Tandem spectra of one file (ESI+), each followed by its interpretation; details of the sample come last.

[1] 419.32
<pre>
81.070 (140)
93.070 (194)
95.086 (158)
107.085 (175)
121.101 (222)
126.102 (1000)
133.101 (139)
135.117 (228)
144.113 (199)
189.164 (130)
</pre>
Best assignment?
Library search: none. Formula: undetermined. By mass alone: 144.113 C6H14N3O+, 135.117 C10H15+, 133.101 C10H13+, 121.101 C9H13+, 107.085 C8H11+, 95.086 C7H11+, 93.070 C7H9+, 81.070 C6H9+. It comes off at 5.0 min.

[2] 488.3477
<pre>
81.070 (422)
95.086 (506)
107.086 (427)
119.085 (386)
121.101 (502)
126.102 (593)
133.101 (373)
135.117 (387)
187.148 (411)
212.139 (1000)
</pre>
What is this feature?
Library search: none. Formula: undetermined. By mass alone: 135.117 C10H15+, 133.101 C10H13+, 121.101 C9H13+, 119.085 C9H11+, 107.086 C8H11+, 95.086 C7H11+, 81.070 C6H9+. It comes off at 5.0 min.

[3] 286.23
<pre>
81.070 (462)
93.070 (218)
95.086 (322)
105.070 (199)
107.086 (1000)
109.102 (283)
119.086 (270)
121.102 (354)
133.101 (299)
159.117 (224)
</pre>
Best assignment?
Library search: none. Formula: undetermined. By mass alone: 121.102 C9H13+, 119.086 C9H11+, 109.102 C8H13+, 107.086 C8H11+, 105.070 C8H9+, 95.086 C7H11+, 93.070 C7H9+, 81.070 C6H9+. It comes off at 5.0 min.

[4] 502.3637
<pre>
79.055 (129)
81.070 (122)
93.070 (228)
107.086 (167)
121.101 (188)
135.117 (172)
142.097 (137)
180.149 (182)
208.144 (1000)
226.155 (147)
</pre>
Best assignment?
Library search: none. Formula: undetermined. By mass alone: 142.097 C6H12N3O+, 135.117 C10H15+, 121.101 C9H13+, 107.086 C8H11+, 93.070 C7H9+, 81.070 C6H9+, 79.055 C6H7+. It comes off at 5.1 min.

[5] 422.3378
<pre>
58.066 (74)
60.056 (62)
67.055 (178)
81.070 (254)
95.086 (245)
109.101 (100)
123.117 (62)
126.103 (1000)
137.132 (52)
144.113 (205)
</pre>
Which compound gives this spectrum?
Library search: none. Formula: undetermined. By mass alone: 144.113 C6H14N3O+, 137.132 C10H17+, 123.117 C9H15+, 109.101 C8H13+, 95.086 C7H11+, 81.070 C6H9+, 67.055 C5H7+, 58.066 C3H8N+. It comes off at 5.1 min.

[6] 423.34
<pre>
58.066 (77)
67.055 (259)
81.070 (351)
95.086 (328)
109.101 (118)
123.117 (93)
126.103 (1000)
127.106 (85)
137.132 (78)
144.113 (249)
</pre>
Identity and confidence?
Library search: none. Formula: undetermined. By mass alone: 144.113 C6H14N3O+, 137.132 C10H17+, 123.117 C9H15+, 109.101 C8H13+, 95.086 C7H11+, 81.070 C6H9+, 67.055 C5H7+, 58.066 C3H8N+. It comes off at 5.1 min.

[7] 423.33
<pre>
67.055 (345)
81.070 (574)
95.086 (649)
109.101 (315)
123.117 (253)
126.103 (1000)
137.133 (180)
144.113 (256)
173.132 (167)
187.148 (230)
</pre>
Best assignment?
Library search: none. Formula: undetermined. By mass alone: 173.132 C13H17+, 144.113 C6H14N3O+, 137.133 C10H17+, 123.117 C9H15+, 109.101 C8H13+, 95.086 C7H11+, 81.070 C6H9+, 67.055 C5H7+. It comes off at 5.2 min.

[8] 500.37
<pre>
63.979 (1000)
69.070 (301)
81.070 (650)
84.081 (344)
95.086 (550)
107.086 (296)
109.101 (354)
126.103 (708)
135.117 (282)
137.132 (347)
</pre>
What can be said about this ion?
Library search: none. Formula: undetermined. By mass alone: 137.132 C10H17+, 135.117 C10H15+, 109.101 C8H13+, 107.086 C8H11+, 95.086 C7H11+, 84.081 C5H10N+, 81.070 C6H9+, 69.070 C5H9+. It comes off at 5.2 min.

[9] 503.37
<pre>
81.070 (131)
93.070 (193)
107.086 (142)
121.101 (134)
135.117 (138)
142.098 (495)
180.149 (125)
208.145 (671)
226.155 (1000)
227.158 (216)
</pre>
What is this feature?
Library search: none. Formula: undetermined. By mass alone: 142.098 C6H12N3O+, 135.117 C10H15+, 121.101 C9H13+, 107.086 C8H11+, 93.070 C7H9+, 81.070 C6H9+. It comes off at 5.3 min.

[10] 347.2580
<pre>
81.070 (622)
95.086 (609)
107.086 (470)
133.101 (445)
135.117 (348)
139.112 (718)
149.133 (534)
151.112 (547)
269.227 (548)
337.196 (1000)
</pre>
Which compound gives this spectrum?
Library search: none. Formula: undetermined. By mass alone: 151.112 C10H15O+, 149.133 C11H17+, 139.112 C9H15O+, 135.117 C10H15+, 133.101 C10H13+, 107.086 C8H11+, 95.086 C7H11+, 81.070 C6H9+. It comes off at 5.4 min.

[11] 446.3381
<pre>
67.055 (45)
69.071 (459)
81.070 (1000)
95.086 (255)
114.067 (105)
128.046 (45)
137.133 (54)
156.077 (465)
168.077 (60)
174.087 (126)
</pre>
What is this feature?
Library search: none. Formula: undetermined. By mass alone: 174.087 C6H12N3O3+, 168.077 C7H10N3O2+, 156.077 C6H10N3O2+, 137.133 C10H17+, 114.067 C4H8N3O+, 95.086 C7H11+, 81.070 C6H9+, 69.071 C5H9+. It comes off at 5.4 min.

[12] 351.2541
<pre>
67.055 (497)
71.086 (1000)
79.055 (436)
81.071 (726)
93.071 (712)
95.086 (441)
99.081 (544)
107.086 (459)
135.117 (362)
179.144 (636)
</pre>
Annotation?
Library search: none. Formula: undetermined. By mass alone: 135.117 C10H15+, 107.086 C8H11+, 99.081 C6H11O+, 95.086 C7H11+, 93.071 C7H9+, 81.071 C6H9+, 79.055 C6H7+. It comes off at 5.5 min.

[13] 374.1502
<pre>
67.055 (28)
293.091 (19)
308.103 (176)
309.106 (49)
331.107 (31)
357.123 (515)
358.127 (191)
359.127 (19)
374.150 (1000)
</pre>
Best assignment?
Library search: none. Formula: undetermined. By mass alone: 67.055 C5H7+. It comes off at 5.5 min.

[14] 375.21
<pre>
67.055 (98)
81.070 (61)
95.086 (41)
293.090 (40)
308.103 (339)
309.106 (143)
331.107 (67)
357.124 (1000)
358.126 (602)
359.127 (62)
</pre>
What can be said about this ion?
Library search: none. Formula: undetermined. By mass alone: 81.070 C6H9+, 67.055 C5H7+. It comes off at 5.5 min.

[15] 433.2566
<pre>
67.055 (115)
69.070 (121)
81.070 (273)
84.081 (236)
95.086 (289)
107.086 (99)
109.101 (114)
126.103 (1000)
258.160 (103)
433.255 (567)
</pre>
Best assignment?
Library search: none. Formula: undetermined. By mass alone: 109.101 C8H13+, 107.086 C8H11+, 95.086 C7H11+, 84.081 C5H10N+, 81.070 C6H9+, 69.070 C5H9+, 67.055 C5H7+. It comes off at 5.5 min.

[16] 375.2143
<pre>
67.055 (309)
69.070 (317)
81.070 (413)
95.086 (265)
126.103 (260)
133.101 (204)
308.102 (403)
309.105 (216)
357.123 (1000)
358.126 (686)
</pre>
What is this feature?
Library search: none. Formula: undetermined. By mass alone: 133.101 C10H13+, 95.086 C7H11+, 81.070 C6H9+, 69.070 C5H9+, 67.055 C5H7+. It comes off at 5.5 min.

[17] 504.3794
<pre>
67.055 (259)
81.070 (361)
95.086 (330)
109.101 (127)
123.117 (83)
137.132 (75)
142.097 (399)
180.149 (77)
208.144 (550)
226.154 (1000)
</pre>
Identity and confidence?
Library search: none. Formula: undetermined. By mass alone: 142.097 C6H12N3O+, 137.132 C10H17+, 123.117 C9H15+, 109.101 C8H13+, 95.086 C7H11+, 81.070 C6H9+, 67.055 C5H7+. It comes off at 5.6 min.

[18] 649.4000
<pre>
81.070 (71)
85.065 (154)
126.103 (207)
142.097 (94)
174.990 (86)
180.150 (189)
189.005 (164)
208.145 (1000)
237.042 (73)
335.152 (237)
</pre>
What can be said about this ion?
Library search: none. Formula: undetermined. By mass alone: 142.097 C6H12N3O+, 85.065 C5H9O+, 81.070 C6H9+. It comes off at 5.7 min.

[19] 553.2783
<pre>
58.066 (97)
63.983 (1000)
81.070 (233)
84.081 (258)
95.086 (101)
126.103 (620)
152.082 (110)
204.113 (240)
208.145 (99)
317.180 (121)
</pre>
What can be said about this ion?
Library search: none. Formula: undetermined. By mass alone: 152.082 C7H10N3O+, 95.086 C7H11+, 84.081 C5H10N+, 81.070 C6H9+, 58.066 C3H8N+. It comes off at 5.7 min.

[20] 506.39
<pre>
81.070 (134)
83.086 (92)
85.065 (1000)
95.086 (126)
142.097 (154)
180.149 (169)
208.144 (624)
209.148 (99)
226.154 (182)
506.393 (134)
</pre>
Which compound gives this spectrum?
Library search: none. Formula: undetermined. By mass alone: 142.097 C6H12N3O+, 95.086 C7H11+, 85.065 C5H9O+, 83.086 C6H11+, 81.070 C6H9+. It comes off at 5.8 min.

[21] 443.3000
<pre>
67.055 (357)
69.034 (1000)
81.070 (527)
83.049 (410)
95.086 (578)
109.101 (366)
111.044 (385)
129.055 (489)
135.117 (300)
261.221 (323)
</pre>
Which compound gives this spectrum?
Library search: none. Formula: undetermined. By mass alone: 135.117 C10H15+, 111.044 C6H7O2+, 109.101 C8H13+, 95.086 C7H11+, 83.049 C5H7O+, 81.070 C6H9+, 69.034 C4H5O+, 67.055 C5H7+. It comes off at 5.8 min.

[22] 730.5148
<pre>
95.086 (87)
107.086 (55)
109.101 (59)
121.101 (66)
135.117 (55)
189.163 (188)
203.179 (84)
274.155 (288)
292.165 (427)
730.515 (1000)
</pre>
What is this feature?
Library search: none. Formula: undetermined. By mass alone: 135.117 C10H15+, 121.101 C9H13+, 109.101 C8H13+, 107.086 C8H11+, 95.086 C7H11+. It comes off at 5.8 min.

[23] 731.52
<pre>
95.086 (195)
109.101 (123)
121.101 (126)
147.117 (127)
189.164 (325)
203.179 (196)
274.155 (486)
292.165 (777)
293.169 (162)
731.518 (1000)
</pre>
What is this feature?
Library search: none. Formula: undetermined. By mass alone: 147.117 C11H15+, 121.101 C9H13+, 109.101 C8H13+, 95.086 C7H11+. It comes off at 5.8 min.

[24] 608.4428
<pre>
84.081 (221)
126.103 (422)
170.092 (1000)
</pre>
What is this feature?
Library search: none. Formula: undetermined. By mass alone: 170.092 C7H12N3O2+, 84.081 C5H10N+. It comes off at 5.9 min.

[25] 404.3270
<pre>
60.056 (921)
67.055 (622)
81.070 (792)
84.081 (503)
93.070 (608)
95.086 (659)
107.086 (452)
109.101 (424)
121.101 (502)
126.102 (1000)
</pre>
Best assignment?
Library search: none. Formula: undetermined. By mass alone: 121.101 C9H13+, 109.101 C8H13+, 107.086 C8H11+, 95.086 C7H11+, 93.070 C7H9+, 84.081 C5H10N+, 81.070 C6H9+, 67.055 C5H7+. It comes off at 5.9 min.

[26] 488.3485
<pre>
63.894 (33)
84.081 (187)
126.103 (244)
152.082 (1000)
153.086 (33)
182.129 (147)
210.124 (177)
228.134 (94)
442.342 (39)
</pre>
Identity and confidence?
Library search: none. Formula: undetermined. By mass alone: 152.082 C7H10N3O+, 84.081 C5H10N+. It comes off at 5.9 min.

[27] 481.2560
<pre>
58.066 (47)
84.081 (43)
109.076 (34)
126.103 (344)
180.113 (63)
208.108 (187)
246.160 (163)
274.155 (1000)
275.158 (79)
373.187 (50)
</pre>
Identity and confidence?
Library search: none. Formula: undetermined. It comes off at 6.0 min.

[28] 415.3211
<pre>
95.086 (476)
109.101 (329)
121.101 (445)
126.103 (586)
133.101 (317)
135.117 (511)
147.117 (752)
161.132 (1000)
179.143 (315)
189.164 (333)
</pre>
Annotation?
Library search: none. Formula: undetermined. By mass alone: 161.132 C12H17+, 147.117 C11H15+, 135.117 C10H15+, 133.101 C10H13+, 121.101 C9H13+, 109.101 C8H13+, 95.086 C7H11+. It comes off at 6.0 min.

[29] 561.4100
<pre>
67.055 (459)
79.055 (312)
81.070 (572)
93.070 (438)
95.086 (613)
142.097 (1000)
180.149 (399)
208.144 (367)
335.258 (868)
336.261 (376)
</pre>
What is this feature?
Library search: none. Formula: undetermined. By mass alone: 142.097 C6H12N3O+, 95.086 C7H11+, 93.070 C7H9+, 81.070 C6H9+, 79.055 C6H7+, 67.055 C5H7+. It comes off at 6.0 min.

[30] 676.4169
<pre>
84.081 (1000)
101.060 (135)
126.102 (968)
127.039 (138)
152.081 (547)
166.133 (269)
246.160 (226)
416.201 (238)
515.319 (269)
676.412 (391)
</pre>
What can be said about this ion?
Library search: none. Formula: undetermined. By mass alone: 166.133 C9H16N3+, 152.081 C7H10N3O+, 101.060 C5H9O2+, 84.081 C5H10N+. It comes off at 6.0 min.

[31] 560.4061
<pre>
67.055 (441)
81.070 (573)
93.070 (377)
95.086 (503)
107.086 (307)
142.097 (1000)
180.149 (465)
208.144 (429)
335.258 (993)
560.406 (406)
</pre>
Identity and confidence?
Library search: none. Formula: undetermined. By mass alone: 142.097 C6H12N3O+, 107.086 C8H11+, 95.086 C7H11+, 93.070 C7H9+, 81.070 C6H9+, 67.055 C5H7+. It comes off at 6.0 min.

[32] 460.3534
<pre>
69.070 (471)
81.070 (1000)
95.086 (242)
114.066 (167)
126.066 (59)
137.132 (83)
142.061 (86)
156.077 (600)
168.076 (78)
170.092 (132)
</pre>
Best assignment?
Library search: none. Formula: undetermined. By mass alone: 170.092 C7H12N3O2+, 168.076 C7H10N3O2+, 156.077 C6H10N3O2+, 142.061 C5H8N3O2+, 137.132 C10H17+, 126.066 C5H8N3O+, 114.066 C4H8N3O+, 95.086 C7H11+, 81.070 C6H9+, 69.070 C5H9+. It comes off at 6.0 min.

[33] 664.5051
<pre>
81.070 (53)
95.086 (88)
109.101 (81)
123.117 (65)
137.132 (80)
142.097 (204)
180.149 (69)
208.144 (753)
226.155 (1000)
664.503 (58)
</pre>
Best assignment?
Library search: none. Formula: undetermined. By mass alone: 142.097 C6H12N3O+, 137.132 C10H17+, 123.117 C9H15+, 109.101 C8H13+, 95.086 C7H11+, 81.070 C6H9+. It comes off at 6.1 min.

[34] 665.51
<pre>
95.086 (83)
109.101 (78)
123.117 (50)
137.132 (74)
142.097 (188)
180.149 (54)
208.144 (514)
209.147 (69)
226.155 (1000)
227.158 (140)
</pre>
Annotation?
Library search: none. Formula: undetermined. By mass alone: 142.097 C6H12N3O+, 137.132 C10H17+, 109.101 C8H13+, 95.086 C7H11+. It comes off at 6.1 min.

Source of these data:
Sample origin: Euphorbiaceae
MS platform: Q-Exactive Plus
Preparation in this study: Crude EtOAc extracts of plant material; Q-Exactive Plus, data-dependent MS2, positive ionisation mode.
Setting: New Caledonia
Method: Q-Exactive Plus, ddMS2, positive mode
Extract: ethyl acetate
Material: plant crude extract
Study: New Caledonian Euphorbiaceae part1
